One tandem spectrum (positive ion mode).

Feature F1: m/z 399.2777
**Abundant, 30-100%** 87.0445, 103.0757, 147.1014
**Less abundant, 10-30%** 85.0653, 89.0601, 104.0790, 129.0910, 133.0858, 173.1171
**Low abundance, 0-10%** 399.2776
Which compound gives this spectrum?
Likely formula C18H36O8 ([M+NH4]+, ion C18H40NO8+). The selected precursor is its M+1 isotope peak. tR 195 s.

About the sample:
Sample origin: Homo sapiens
Acquired on: Q Exactive
Study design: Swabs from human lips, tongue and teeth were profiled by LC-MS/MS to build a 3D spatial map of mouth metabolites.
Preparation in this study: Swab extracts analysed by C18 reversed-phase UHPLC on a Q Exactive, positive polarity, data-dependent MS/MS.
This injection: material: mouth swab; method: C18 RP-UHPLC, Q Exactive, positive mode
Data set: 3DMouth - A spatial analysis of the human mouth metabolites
Tags: Human, Swab, Mouth, Teeth
